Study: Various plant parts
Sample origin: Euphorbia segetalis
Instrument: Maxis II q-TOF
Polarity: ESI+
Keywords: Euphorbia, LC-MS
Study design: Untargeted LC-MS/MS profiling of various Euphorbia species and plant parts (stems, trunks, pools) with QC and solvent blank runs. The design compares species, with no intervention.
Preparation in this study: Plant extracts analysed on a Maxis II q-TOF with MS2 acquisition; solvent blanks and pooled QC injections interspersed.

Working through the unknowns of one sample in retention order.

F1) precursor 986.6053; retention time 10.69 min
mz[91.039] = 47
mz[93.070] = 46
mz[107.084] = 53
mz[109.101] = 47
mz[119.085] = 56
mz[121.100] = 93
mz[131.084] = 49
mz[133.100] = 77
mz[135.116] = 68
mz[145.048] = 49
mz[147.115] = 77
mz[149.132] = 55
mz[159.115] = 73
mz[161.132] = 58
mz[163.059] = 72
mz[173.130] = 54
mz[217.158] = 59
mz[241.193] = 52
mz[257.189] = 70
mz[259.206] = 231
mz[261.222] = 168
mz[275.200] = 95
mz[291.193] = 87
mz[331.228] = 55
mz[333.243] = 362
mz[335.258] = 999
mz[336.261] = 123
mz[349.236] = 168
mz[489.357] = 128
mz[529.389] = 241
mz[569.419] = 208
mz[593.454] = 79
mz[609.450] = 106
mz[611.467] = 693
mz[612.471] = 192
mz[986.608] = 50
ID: Fragments with one fitting formula: 161.132 C12H17+, 149.132 C11H17+, 135.116 C10H15+, 119.085 C9H11+.

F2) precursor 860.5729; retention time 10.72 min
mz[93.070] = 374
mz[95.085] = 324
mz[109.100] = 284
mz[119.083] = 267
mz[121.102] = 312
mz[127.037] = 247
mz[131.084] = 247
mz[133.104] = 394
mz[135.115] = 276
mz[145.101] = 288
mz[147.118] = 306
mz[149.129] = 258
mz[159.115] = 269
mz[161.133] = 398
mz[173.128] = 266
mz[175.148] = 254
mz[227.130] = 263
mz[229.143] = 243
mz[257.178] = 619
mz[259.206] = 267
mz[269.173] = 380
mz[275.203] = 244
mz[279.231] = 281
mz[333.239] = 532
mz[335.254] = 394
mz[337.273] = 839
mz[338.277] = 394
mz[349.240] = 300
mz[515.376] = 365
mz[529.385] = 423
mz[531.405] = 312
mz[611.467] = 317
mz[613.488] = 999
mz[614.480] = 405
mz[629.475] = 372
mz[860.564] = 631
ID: Fragments with one fitting formula: 145.101 C11H13+, 109.100 C8H13+, 95.085 C7H11+, 93.070 C7H9+.

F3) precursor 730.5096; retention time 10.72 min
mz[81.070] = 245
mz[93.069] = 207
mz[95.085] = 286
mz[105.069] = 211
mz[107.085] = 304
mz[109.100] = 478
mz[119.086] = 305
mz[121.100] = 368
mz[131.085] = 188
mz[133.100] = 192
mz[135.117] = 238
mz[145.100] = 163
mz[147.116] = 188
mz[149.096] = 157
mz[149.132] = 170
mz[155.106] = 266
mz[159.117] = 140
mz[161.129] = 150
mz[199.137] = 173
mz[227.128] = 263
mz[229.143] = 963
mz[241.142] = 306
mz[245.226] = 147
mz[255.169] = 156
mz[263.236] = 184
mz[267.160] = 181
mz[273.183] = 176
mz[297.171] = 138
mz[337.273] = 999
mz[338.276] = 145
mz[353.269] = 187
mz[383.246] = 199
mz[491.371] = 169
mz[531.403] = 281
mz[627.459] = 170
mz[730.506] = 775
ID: Ion formula probably C39H72NO11+. This spectrum alone may not be enough to confirm it. Confidence 0.56.
Peak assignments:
- 730.506 C39H72NO11+ (precursor)
- 491.371 C30H51O5+
- 383.246 C24H33NO3+•
- 353.269 C21H37O4+
- 337.273 C21H37O3+
- 297.171 C19H23NO2+•
- 273.183 C18H25O2+
- 267.160 C15H23O4+
- 263.236 C18H31O+
- 245.226 C18H29+
- 241.142 C13H21O4+
- 229.143 C12H21O4+
- 227.128 C12H19O4+
- 159.117 C12H15+
- 155.106 C9H15O2+
- 149.132 C11H17+
- 149.096 C10H13O+
- 147.116 C11H15+
- 145.100 C11H13+
- 135.117 C10H15+
- 131.085 C10H11+
- 119.086 C9H11+
- 107.085 C8H11+
- 105.069 C8H9+
- 95.085 C7H11+
- 93.069 C7H9+
- 81.070 C6H9+

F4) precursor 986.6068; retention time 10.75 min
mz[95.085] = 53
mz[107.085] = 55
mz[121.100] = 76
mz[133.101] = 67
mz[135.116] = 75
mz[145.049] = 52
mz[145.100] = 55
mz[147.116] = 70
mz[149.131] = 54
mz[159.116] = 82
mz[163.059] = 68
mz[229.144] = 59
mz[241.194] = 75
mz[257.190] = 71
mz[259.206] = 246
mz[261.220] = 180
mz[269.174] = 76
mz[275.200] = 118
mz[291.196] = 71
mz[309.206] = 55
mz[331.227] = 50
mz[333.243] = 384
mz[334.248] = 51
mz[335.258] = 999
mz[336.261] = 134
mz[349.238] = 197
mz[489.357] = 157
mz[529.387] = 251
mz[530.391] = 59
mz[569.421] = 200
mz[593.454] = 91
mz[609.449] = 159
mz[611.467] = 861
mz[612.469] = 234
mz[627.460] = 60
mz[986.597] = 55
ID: Fragments with one fitting formula: 159.116 C12H15+, 149.131 C11H17+, 147.116 C11H15+, 135.116 C10H15+, 107.085 C8H11+, 95.085 C7H11+.

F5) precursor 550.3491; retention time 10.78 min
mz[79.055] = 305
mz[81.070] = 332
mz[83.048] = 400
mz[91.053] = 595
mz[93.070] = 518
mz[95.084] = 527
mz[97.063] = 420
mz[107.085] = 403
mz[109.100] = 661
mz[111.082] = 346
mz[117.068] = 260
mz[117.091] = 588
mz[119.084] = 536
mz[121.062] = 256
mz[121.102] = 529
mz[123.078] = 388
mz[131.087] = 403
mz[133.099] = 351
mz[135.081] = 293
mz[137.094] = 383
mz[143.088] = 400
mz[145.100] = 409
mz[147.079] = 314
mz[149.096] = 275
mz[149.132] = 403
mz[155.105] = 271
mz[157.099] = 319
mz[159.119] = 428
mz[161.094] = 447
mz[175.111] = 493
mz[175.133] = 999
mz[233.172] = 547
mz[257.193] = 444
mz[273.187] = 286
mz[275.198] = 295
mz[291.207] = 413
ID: Fragments with one fitting formula: 149.132 C11H17+, 149.096 C10H13O+, 135.081 C9H11O+, 117.091 C6H13O2+, 109.100 C8H13+, 107.085 C8H11+, 93.070 C7H9+, 81.070 C6H9+.

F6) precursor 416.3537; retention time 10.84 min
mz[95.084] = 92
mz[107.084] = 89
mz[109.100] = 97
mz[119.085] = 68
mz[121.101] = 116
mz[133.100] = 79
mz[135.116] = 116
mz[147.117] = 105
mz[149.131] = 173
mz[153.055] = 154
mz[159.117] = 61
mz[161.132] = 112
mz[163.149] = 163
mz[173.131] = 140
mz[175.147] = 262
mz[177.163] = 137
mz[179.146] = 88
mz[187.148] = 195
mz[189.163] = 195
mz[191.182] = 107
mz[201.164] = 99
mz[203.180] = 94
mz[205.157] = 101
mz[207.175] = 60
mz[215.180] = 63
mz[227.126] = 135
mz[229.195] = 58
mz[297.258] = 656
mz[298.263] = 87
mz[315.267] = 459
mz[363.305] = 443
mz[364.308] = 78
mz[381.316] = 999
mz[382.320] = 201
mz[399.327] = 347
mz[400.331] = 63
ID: Ion C27H46NO2+, likely [M+NH4]+ of C27H42O2; structure open. Confidence 0.95.
Peak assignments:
- 399.327 C27H43O2+ (NH3 lost)
- 363.305 C27H39+ (2 H2O + NH3 lost)
- 315.267 C22H35O+
- 297.258 C22H33+
- 229.195 C17H25+
- 201.164 C15H21+
- 189.163 C14H21+
- 187.148 C14H19+
- 177.163 C13H21+
- 175.147 C13H19+
- 173.131 C13H17+
- 163.149 C12H19+
- 161.132 C12H17+
- 159.117 C12H15+
- 149.131 C11H17+
- 147.117 C11H15+
- 135.116 C10H15+
- 119.085 C9H11+
- 109.100 C8H13+
- 95.084 C7H11+

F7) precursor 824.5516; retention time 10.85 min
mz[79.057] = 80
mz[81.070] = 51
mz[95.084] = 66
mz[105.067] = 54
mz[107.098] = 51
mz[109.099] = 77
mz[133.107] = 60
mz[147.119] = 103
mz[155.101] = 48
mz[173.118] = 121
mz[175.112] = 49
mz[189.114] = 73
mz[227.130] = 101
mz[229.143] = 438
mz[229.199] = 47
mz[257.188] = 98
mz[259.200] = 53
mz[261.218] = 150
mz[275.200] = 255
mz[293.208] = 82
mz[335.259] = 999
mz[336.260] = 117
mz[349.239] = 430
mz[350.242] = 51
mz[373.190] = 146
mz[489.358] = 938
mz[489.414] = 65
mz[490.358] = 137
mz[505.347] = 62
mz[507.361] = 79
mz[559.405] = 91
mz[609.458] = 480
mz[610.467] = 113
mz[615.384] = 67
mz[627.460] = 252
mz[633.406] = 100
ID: Ion formula probably C45H78NO12+. Confidence 0.56.
Peak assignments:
- 627.460 C39H63O6+
- 610.467 C35H64NO7+
- 489.414 C28H57O6+
- 489.358 C30H49O5+
- 349.239 C24H31NO+•
- 335.259 C21H35O3+
- 275.200 C18H27O2+
- 257.188 C18H25O+
- 229.143 C12H21O4+
- 227.130 C15H17NO+•
- 175.112 C12H15O+
- 95.084 C7H11+
- 81.070 C6H9+

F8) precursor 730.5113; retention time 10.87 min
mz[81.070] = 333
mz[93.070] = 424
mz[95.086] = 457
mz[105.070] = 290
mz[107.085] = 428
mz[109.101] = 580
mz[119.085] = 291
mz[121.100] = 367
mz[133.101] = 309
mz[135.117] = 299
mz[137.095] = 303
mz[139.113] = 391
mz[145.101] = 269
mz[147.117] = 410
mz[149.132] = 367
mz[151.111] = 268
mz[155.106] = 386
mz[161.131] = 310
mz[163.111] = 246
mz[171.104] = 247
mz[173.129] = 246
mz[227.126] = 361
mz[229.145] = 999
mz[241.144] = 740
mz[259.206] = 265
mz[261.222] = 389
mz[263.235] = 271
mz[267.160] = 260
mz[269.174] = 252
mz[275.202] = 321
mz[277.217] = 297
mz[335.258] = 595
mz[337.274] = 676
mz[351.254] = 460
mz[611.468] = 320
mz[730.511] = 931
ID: Fragments with one fitting formula: 151.111 C10H15O+, 149.132 C11H17+, 147.117 C11H15+, 145.101 C11H13+, 135.117 C10H15+, 119.085 C9H11+, 109.101 C8H13+, 107.085 C8H11+, 105.070 C8H9+, 95.086 C7H11+, 93.070 C7H9+, 81.070 C6H9+.

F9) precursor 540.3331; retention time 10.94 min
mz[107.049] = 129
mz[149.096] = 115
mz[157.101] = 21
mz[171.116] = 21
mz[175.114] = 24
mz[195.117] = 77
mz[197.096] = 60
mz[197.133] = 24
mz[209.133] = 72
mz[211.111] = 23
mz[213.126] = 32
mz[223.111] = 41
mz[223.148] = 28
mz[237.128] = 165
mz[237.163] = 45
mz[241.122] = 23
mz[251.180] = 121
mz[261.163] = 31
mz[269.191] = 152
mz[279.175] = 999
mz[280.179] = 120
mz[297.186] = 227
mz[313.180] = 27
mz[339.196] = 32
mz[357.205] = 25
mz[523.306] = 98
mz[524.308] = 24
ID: Ion C32H46NO6+, likely [M+NH4]+ of C32H42O6; structure open.

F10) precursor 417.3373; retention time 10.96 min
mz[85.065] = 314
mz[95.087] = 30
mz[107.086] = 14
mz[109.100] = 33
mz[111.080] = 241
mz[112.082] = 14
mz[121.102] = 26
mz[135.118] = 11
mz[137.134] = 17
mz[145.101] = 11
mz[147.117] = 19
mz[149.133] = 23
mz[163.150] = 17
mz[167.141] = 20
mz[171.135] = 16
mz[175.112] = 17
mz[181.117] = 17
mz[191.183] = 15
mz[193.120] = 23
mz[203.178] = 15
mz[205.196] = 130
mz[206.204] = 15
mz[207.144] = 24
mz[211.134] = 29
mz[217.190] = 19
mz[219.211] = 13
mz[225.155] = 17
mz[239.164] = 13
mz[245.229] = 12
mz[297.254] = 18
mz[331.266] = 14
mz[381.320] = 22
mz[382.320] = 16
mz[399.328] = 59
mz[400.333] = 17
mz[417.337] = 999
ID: Composition C27H45O3+; not identified further. This scan alone may not settle the call. Confidence 0.97.
Peak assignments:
- 417.337 C27H45O3+ (precursor)
- 239.164 C14H23O3+
- 219.211 C16H27+
- 147.117 C11H15+
- 111.080 C7H11O+
- 109.100 C8H13+
- 107.086 C8H11+
- 85.065 C5H9O+

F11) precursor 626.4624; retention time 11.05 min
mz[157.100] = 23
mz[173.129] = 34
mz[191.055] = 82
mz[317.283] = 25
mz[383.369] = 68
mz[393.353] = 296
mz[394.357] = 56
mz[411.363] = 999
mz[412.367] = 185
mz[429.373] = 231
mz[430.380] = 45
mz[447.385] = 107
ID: Ion C35H64NO8+, likely [M+NH4]+ of C35H60O8; structure open. Much of the strong signal is not assigned to this ion.

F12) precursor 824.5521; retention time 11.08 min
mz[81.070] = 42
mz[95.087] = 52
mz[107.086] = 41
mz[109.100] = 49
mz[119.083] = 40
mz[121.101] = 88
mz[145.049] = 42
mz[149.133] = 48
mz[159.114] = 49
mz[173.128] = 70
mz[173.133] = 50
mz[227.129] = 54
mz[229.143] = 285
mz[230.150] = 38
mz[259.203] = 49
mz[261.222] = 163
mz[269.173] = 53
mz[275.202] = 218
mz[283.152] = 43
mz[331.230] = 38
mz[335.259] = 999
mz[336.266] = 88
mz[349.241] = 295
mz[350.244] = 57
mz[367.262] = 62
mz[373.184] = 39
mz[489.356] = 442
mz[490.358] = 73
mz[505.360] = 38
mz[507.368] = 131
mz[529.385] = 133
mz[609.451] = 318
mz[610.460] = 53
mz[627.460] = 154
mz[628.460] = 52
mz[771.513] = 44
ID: Fragments with one fitting formula: 173.128 C8H17N2O2+.

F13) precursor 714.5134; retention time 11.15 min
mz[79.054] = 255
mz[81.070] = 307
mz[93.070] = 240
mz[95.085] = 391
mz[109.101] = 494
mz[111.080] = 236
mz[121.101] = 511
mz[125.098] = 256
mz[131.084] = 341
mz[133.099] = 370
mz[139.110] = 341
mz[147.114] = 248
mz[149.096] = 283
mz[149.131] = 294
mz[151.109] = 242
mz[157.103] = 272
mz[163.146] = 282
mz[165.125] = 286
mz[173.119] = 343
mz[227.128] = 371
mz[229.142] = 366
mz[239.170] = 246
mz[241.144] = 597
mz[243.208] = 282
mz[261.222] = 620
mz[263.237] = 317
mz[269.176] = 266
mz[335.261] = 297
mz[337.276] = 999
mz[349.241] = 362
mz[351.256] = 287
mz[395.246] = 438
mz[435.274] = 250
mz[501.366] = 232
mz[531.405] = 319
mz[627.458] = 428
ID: Fragments with one fitting formula: 149.096 C10H13O+, 109.101 C8H13+, 95.085 C7H11+, 93.070 C7H9+, 81.070 C6H9+, 79.054 C6H7+.

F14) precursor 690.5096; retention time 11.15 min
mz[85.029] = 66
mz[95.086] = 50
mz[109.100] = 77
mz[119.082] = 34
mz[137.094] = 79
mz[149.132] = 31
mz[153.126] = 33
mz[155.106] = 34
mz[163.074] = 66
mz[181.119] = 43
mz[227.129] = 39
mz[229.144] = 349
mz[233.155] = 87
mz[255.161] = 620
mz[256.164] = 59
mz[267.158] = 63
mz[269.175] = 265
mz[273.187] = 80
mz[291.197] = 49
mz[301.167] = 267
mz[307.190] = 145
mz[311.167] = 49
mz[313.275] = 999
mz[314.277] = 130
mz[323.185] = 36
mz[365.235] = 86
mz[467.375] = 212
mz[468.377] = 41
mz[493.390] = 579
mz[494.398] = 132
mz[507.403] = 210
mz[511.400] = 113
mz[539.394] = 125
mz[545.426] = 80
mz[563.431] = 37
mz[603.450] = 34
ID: Fragments with one fitting formula: 109.100 C8H13+, 85.029 C4H5O2+.

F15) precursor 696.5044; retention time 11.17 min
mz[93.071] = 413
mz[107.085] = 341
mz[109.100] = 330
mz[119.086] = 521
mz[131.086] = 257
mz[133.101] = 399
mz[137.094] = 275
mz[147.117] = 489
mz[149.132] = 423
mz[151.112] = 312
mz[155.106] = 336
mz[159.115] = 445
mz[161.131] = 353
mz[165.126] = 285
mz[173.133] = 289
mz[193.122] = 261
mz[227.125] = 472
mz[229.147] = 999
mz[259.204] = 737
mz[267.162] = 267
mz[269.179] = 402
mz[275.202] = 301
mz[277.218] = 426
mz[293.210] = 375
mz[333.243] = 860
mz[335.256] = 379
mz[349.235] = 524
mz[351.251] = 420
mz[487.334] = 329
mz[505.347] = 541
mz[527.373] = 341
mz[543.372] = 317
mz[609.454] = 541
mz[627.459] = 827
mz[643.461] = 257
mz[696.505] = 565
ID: Fragments with one fitting formula: 151.112 C10H15O+, 149.132 C11H17+, 147.117 C11H15+, 131.086 C10H11+, 109.100 C8H13+, 107.085 C8H11+.
